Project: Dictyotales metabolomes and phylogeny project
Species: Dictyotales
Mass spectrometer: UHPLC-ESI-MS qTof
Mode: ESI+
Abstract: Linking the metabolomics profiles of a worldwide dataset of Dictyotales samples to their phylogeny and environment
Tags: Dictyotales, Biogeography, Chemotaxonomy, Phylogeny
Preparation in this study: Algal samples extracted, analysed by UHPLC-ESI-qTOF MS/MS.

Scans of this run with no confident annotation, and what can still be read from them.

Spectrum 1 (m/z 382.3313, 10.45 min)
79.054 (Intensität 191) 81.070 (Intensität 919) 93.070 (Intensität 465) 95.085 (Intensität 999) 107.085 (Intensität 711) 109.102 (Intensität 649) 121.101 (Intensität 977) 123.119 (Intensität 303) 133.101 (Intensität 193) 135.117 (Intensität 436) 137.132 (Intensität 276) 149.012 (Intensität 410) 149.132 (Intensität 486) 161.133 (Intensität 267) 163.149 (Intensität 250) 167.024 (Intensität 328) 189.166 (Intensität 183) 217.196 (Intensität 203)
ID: Tentative composition C23H44NO3+.
Peaks:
  m/z 79.054 C6H7+
  m/z 81.070 C6H9+
  m/z 93.070 C7H9+
  m/z 95.085 C7H11+
  m/z 107.085 C8H11+
  m/z 109.102 C8H13+
  m/z 121.101 C9H13+
  m/z 133.101 C10H13+
  m/z 135.117 C10H15+
  m/z 137.132 C10H17+
  m/z 149.132 C11H17+
  m/z 161.133 C12H17+
  m/z 163.149 C12H19+

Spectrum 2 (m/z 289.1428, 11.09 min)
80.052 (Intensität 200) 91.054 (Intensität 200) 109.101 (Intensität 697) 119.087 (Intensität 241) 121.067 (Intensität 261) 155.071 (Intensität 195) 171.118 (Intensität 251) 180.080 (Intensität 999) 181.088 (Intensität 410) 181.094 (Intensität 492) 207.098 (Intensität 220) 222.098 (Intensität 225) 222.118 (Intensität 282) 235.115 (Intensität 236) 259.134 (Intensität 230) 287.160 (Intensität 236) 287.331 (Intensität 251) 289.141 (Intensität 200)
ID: Tentative composition C17H21O4+. Much of the strong signal is not assigned to this ion.

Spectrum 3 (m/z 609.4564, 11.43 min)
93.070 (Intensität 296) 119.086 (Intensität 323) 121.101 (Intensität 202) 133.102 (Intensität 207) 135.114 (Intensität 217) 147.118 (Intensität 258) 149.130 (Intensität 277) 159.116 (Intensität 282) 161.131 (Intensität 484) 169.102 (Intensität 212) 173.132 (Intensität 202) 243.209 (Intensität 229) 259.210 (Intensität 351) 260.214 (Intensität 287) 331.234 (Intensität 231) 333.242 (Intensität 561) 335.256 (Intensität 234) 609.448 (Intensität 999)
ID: Small ions: 173.132 C13H17+, 169.102 C13H13+, 161.131 C12H17+, 159.116 C12H15+, 121.101 C9H13+, 119.086 C9H11+, 93.070 C7H9+. No confident formula. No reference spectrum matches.

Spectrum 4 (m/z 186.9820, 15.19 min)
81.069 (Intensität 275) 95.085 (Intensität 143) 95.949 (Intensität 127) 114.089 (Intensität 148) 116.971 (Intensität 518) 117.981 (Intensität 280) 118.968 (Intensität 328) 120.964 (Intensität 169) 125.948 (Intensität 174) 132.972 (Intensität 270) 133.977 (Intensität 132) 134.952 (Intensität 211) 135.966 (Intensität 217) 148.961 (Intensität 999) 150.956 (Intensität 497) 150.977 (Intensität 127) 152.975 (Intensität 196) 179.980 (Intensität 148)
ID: Reads as inorganic or metal-containing ion.
